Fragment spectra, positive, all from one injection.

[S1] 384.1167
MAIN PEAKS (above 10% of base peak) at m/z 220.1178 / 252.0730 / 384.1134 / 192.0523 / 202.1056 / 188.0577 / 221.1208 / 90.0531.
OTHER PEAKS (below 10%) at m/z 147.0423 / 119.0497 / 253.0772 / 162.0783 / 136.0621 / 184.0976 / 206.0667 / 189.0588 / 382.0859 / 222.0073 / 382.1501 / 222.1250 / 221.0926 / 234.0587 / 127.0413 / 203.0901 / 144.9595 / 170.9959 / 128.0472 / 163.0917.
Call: The ion is C14H18N5O8+. Confidence 0.91. Retention time: 1.2 min.
Peak assignments: 119.0497: C8H7O+ | 136.0621: C5H6N5+ | 162.0783: C7H8N5+ | 184.0976: C9H14NO3+ | 188.0577: C10H8N2O2+• | 192.0523: C7H6N5O2+ | 252.0730: C9H10N5O4+ | 384.1134: precursor

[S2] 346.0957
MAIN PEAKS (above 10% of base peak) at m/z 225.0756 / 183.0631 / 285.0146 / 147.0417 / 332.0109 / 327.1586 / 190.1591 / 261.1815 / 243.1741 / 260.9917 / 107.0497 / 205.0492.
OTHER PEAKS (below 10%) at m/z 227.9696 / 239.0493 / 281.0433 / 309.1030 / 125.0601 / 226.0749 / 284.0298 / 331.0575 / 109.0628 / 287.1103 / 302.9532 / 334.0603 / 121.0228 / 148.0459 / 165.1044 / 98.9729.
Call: By mass alone: 125.0601 C7H9O2+, 107.0497 C7H7O+. No confident formula. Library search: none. Retention time: 1.2 min.

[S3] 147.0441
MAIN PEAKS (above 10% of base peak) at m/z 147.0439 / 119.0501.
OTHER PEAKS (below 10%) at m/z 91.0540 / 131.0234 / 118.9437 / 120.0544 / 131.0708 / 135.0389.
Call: The ion is C9H7O2+. A better scan would help confirm this. Confidence 0.98. Retention time: 1.2 min.
Peak assignments: 91.0540: C7H7+ loss of C2O2 | 119.0501: C8H7O+ loss of CO | 147.0439: precursor

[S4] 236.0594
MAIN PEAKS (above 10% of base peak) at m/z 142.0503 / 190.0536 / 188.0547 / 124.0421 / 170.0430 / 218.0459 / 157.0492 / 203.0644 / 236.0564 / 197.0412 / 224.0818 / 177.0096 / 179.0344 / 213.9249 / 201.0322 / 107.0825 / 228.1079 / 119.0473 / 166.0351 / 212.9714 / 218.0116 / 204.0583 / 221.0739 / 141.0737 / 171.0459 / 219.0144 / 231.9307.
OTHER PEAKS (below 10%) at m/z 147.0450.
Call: Ion C8H14NO5S+, likely [M+H]+ of C8H13NO5S; structure open. Likely class: Carboxylic acids and derivatives. Confidence 0.80. Retention time: 1.3 min.
Peak assignments: 124.0421: C3H10NO2S+ | 142.0503: C6H8NO3+ loss of C2H6O2S | 157.0492: C7H9O4+ loss of CH5NOS | 188.0547: C7H10NO5+ loss of CH4S | 190.0536: C7H12NO3S+ loss of CH2O2 | 236.0564: precursor

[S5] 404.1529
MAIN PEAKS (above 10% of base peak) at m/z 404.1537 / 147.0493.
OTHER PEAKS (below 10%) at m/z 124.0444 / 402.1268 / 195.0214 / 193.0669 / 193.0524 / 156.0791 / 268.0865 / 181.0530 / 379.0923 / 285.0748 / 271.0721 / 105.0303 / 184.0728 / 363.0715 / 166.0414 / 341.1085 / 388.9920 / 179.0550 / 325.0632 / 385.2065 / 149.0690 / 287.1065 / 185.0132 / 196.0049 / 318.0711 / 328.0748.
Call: The ion is C15H27NNaO10+. This ion alone may not settle the call. Retention time: 1.3 min.

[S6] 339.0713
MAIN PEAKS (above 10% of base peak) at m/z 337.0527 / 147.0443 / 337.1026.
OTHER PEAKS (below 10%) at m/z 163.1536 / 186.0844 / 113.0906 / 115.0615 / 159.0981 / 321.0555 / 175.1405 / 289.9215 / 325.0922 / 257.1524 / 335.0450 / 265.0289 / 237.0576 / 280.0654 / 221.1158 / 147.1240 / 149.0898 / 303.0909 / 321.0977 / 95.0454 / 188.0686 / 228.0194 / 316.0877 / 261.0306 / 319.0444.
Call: Best ion formula, uncertain: C15H15O9+. A better scan would help confirm this. Retention time: 1.3 min.

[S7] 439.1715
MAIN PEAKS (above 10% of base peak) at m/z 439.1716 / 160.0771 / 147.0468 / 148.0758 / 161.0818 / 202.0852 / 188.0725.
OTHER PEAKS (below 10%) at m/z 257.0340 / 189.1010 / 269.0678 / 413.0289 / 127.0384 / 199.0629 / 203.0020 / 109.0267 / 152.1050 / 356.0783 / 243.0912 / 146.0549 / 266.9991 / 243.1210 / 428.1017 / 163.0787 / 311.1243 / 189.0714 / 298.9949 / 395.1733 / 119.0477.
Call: The ion is C20H27N2O9+. A better scan would help confirm this. Retention time: 1.3 min.

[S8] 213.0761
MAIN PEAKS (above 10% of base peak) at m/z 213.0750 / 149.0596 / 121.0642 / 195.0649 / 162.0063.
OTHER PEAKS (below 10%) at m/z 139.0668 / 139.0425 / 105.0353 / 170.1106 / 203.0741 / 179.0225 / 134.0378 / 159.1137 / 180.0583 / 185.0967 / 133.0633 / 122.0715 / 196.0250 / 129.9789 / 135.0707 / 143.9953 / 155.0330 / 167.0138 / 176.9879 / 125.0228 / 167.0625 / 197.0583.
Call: Ion C10H13O5+, likely [M+H]+ of C10H12O5; structure open. Confidence 0.82. Retention time: 1.3 min.
Peak assignments: 121.0642: C8H9O+ loss of C2H4O4 | 125.0228: C6H5O3+ loss of C4H8O2 | 149.0596: C9H9O2+ loss of CH2O2 + H2O | 155.0330: C7H7O4+ loss of C3H6O | 195.0649: C10H11O4+ loss of H2O | 213.0750: precursor

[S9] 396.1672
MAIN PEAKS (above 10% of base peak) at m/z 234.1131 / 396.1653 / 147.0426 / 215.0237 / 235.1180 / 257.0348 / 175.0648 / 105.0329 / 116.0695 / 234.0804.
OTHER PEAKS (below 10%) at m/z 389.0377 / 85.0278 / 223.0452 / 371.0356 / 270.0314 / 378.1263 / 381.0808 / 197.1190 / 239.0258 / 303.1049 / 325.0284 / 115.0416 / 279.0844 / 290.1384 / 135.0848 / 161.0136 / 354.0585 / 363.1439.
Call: The ion is C19H26NO8+. A better scan would help confirm this. Retention time: 1.4 min.

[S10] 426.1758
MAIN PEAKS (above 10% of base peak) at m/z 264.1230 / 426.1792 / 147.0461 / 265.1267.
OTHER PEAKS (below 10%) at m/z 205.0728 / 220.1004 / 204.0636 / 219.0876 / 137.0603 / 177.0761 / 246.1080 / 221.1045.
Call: Ion C20H28NO9+, likely [M+H]+ of C20H27NO9; structure open. Confidence 0.85. Retention time: 1.4 min.
Peak assignments: 264.1230: C14H18NO4+ | 426.1792: precursor

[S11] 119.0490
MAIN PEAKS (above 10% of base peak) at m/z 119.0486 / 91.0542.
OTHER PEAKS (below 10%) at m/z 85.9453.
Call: The ion is C8H7O+. A better scan would help confirm this. Confidence 0.97. Retention time: 1.4 min.
Peak assignments: 91.0542: C7H7+ loss of CO | 119.0486: precursor

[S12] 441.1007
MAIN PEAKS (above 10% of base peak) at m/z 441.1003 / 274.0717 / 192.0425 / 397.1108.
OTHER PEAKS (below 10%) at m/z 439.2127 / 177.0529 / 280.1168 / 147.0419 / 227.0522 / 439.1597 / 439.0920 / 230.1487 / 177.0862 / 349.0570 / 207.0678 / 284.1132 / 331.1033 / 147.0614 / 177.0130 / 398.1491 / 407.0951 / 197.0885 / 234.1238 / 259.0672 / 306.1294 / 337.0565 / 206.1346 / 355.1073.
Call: Best ion formula, uncertain: C17H22NaO12+. A better scan would help confirm this. Retention time: 1.4 min.

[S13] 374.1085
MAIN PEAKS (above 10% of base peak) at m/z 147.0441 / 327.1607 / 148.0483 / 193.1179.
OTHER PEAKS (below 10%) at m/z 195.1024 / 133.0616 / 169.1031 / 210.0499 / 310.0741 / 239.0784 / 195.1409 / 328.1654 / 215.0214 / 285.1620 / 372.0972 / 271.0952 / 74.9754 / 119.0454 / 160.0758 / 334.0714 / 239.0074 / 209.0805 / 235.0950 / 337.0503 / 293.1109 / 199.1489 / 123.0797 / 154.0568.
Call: Ion C15H20NO10+, likely [M+NH4]+ of C15H16O10; structure open. This ion alone may not settle the call. Confidence 0.75. Retention time: 1.4 min.
Peak assignments: 123.0797: C8H11O+ | 147.0441: C9H7O2+ | 160.0758: C10H10NO+ | 195.1024: C11H15O3+ | 209.0805: C11H13O4+

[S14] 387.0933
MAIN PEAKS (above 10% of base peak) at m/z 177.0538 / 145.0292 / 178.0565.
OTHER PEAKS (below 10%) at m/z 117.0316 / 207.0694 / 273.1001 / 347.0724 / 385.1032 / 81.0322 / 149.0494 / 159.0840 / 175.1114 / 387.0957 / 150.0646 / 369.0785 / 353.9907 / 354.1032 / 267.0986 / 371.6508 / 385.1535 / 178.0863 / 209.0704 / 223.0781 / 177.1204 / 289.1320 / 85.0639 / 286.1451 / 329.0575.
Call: Ion C16H19O11+, likely [M+H]+ of C16H18O11; structure open. A better scan would help confirm this. Confidence 0.91. Retention time: 1.5 min.
Peak assignments: 145.0292: C9H5O2+ | 177.0538: C10H9O3+ | 387.0957: precursor
Structure candidates for C16H18O11 [M+H]+, most likely first: O-Feruloylgalactaric acid, COc1cc(C=CC(=O)OC(C(=O)O)C(O)C(O)C(O)C(=O)O)ccc1O 0.30 | other 0.70

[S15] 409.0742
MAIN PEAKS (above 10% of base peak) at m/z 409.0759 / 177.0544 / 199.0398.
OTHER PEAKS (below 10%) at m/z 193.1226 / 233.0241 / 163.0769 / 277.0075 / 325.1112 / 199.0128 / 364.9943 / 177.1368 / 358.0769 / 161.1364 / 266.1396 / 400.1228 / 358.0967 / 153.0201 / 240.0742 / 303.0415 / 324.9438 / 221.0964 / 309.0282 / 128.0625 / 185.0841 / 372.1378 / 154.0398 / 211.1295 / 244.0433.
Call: The ion is C16H18NaO11+. A better scan would help confirm this. Retention time: 1.5 min.

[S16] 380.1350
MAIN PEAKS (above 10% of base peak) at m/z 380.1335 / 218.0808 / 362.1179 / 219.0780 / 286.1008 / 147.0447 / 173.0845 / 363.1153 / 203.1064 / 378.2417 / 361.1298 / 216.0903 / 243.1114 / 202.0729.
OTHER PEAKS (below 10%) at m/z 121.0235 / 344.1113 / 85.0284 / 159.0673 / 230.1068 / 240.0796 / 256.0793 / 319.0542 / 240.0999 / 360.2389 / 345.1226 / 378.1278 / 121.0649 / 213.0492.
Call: Best ion formula, uncertain: C18H22NO8+. Retention time: 1.5 min.

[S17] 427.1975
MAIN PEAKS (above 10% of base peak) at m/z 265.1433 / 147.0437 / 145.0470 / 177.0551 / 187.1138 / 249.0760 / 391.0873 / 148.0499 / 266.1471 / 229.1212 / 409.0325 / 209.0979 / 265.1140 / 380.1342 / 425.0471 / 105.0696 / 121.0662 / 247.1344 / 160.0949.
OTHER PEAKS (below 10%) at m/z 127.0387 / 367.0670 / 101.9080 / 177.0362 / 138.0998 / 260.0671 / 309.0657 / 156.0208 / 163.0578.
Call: Best ion formula, uncertain: C21H31O9+. Confidence 0.81. Retention time: 1.5 min.
Peak assignments: 105.0696: C8H9+ | 127.0387: C6H7O3+ | 147.0437: C9H7O2+ | 177.0551: C10H9O3+ | 249.0760: C13H13O5+ | 265.1433: C15H21O4+

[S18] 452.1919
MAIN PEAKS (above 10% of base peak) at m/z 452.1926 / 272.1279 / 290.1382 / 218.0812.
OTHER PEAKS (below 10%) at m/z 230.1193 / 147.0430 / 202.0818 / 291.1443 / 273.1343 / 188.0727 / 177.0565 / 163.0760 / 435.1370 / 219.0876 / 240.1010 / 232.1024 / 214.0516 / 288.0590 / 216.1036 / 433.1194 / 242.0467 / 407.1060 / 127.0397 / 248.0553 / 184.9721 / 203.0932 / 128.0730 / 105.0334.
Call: Best ion formula, uncertain: C22H30NO9+. A better scan would help confirm this. Confidence 0.75. Retention time: 1.5 min.
Peak assignments: 105.0334: C7H5O+ | 127.0397: C6H7O3+ | 163.0760: C10H11O2+ | 177.0565: C13H7N+• | 218.0812: C12H12NO3+ | 240.1010: C15H14NO2+ | 248.0553: C12H10NO5+ | 272.1279: C16H18NO3+ | 290.1382: C16H20NO4+ | 452.1926: precursor

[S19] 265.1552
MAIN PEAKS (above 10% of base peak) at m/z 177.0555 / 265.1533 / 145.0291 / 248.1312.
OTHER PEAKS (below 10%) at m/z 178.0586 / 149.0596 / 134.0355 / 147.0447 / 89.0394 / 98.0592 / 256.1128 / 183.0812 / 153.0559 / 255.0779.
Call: The ion is C14H21N2O3+. A better scan would help confirm this. Retention time: 1.5 min.

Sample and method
Source: Citrus sinensis
Acquired on: maXis 4G
Preparation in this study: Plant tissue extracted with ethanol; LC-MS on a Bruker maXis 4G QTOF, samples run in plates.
Material: Roots
Health: Survivor
Strain: Parson Brown
Genotype: rootstock: Sour Orange
Hlb disease rating: 2
Title: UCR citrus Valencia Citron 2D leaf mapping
